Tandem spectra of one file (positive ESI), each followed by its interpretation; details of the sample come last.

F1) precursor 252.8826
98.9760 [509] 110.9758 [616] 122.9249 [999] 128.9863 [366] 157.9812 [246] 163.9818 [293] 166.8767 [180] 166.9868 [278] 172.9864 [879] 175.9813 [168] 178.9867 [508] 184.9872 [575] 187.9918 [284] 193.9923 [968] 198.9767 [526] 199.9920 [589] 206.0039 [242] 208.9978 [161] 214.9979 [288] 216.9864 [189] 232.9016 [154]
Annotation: Likely inorganic or metal-containing ion. Confidence 0.65.

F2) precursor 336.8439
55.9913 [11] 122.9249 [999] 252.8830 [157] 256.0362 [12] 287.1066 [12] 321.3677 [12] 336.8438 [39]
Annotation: Likely inorganic or metal-containing ion. Confidence 0.80.

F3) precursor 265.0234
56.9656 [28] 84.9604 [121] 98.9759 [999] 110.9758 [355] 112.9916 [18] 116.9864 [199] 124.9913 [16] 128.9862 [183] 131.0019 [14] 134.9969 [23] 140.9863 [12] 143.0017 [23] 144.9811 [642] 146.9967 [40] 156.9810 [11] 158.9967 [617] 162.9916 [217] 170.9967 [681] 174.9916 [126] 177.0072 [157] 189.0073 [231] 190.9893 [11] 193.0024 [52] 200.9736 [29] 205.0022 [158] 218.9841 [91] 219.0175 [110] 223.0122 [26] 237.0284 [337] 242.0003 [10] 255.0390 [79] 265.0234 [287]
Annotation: Probably not a sample metabolite as such: calcium adduct ion, CaC7H13O8+. Confidence 0.97.

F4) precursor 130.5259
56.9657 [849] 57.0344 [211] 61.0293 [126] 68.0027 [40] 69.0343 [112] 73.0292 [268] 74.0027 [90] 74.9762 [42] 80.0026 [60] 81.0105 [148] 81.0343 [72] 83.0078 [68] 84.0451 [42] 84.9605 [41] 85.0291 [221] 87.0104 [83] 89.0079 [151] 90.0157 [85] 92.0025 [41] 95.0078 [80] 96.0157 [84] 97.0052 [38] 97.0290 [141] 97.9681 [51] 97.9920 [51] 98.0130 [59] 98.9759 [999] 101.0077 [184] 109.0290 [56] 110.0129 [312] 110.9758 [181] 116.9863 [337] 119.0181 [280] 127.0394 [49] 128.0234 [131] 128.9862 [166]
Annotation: Formula: undetermined. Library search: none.

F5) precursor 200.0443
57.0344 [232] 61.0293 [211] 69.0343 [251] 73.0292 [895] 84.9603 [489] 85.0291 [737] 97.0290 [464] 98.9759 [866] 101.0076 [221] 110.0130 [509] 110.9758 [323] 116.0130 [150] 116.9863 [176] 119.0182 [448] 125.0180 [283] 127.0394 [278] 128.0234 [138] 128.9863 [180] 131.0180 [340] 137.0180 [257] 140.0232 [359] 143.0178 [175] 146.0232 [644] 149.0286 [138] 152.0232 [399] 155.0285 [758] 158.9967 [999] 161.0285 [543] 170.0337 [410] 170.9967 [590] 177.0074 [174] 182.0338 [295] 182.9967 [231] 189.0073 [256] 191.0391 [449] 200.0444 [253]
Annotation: Precursor loses H2O to 182.0338, CH2O to 170.0337, C2H4O2 to 140.0232. Small ions: 127.0394 C6H7O3+, 97.0290 C5H5O2+. Formula: undetermined. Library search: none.

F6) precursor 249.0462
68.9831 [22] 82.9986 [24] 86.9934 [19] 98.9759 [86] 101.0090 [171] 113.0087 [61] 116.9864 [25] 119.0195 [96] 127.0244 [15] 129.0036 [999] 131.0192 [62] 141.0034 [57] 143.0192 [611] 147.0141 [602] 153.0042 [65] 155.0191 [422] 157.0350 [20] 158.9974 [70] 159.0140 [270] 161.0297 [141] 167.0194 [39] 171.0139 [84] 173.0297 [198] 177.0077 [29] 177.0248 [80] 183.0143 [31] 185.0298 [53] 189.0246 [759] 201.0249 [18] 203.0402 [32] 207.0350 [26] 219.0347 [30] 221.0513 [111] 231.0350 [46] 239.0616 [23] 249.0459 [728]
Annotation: Precursor loses CO to 221.0513, C2H4O2 to 189.0246. Formula: undetermined. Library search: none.

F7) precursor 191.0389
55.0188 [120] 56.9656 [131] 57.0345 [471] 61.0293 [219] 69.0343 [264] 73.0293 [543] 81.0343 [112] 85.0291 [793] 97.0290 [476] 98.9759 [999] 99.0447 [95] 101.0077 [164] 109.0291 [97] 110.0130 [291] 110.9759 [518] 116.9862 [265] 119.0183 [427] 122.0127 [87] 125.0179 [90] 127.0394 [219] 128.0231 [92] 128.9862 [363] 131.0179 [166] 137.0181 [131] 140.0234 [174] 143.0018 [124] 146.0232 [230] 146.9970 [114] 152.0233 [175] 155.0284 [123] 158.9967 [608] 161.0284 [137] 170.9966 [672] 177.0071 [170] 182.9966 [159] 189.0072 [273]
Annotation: Precursor loses CH2O to 161.0284, C2H4O2 to 131.0179. Small ions: 127.0394 C6H7O3+, 99.0447 C5H7O2+, 97.0290 C5H5O2+. Formula: undetermined. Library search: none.

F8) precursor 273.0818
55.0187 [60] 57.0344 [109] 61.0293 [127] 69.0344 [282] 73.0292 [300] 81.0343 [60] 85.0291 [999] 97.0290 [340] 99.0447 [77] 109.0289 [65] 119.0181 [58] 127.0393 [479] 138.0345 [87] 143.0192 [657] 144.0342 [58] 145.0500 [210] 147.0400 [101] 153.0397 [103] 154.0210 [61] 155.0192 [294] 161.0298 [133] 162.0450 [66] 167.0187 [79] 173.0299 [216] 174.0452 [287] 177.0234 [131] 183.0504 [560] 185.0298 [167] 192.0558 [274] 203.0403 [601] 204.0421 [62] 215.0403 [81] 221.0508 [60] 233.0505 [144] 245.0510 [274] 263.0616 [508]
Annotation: Precursor loses C2H4 to 245.0510. Formula: undetermined. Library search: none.

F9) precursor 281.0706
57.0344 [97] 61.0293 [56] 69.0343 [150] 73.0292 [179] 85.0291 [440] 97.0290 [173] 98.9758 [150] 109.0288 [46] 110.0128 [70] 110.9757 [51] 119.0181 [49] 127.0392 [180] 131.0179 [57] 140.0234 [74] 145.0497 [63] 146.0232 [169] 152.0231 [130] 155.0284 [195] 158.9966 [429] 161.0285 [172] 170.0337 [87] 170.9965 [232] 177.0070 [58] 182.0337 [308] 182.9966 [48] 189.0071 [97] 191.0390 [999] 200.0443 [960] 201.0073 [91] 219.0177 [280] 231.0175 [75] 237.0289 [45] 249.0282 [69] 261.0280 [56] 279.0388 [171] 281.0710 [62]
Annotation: Probably not a sample metabolite as such: calcium adduct ion, CaC12H17O5+. Confidence 0.55.

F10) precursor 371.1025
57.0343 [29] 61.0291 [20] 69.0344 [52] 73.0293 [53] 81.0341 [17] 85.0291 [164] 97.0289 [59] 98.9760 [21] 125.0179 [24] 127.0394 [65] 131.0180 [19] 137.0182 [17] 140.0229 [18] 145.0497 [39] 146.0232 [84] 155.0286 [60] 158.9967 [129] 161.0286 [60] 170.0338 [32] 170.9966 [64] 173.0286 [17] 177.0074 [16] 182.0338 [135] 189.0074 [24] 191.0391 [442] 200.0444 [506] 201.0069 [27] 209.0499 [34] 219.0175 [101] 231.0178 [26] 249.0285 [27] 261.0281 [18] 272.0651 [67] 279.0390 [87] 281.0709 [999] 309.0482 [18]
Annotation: Precursor loses C6H12O6 to 191.0391. Small ions: 127.0394 C6H7O3+, 97.0289 C5H5O2+. Formula: undetermined. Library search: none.

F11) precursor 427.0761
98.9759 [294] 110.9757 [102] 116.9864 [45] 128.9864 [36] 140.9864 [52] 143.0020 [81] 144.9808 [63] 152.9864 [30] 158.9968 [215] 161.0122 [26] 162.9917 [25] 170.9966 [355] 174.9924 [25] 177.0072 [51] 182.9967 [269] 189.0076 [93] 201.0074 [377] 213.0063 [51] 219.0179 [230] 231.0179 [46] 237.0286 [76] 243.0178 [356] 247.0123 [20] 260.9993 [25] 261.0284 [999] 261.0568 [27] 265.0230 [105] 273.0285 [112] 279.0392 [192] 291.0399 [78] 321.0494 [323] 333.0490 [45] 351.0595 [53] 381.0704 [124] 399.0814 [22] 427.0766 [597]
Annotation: Likely metal adduct ion. Confidence 0.58.

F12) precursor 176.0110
130.1219 [11] 132.0213 [999] [C6H7KN+ loss of CO2] 176.0111 [346] [precursor]
Annotation: Likely formula C7H7NO2 ([M+K]+, ion C7H7KNO2+). Likely class: Pyridines and derivatives. This ion alone may not settle the call. Confidence 0.83.

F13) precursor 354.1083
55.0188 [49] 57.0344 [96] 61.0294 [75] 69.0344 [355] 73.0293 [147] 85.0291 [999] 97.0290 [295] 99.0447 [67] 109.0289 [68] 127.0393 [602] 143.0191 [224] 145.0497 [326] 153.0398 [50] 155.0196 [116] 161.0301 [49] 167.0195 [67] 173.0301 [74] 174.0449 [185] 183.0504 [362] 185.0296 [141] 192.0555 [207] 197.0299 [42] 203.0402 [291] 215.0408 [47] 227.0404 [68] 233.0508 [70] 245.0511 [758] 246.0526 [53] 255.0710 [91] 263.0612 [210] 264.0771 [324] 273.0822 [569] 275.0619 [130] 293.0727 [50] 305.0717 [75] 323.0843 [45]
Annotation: Precursor loses C6H10O5 to 192.0555, C6H12O6 to 174.0449. Small ions: 145.0497 C6H9O4+, 127.0393 C6H7O3+, 109.0289 C6H5O2+, 99.0447 C5H7O2+, 97.0290 C5H5O2+. Formula: undetermined. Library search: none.

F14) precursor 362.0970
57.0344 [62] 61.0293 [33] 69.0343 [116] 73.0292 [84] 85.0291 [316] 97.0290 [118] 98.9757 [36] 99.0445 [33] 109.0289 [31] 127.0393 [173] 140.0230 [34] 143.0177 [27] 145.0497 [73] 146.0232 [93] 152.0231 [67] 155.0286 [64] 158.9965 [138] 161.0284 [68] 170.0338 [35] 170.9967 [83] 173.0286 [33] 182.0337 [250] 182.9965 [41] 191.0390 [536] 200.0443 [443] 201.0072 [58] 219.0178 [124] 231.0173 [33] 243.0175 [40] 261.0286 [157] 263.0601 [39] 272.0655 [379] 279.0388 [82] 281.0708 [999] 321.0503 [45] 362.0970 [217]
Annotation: Precursor loses C6H10O5 to 200.0443, C6H12O6 to 182.0337. Small ions: 145.0497 C6H9O4+, 127.0393 C6H7O3+, 97.0290 C5H5O2+. Formula: undetermined. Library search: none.

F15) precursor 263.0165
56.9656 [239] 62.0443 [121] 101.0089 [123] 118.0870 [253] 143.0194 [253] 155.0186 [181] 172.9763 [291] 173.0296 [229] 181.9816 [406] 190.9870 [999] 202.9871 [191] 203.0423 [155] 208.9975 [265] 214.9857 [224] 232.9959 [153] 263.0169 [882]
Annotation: The ion is C7H12KO8+. This ion alone may not settle the call. Some main peaks are unassigned, so the spectrum may be mixed.

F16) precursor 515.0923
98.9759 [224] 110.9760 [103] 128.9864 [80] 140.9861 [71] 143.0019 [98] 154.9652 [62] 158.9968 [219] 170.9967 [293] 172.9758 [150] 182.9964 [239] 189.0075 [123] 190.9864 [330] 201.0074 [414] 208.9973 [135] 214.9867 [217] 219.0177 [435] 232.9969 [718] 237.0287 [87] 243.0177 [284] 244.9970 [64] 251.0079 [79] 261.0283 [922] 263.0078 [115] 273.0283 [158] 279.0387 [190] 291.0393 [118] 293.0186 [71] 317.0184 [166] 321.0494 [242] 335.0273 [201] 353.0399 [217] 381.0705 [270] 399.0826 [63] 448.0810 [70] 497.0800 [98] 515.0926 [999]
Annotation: Precursor loses C6H10O5 to 353.0399, C12H20O10 to 190.9864. Formula: undetermined. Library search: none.
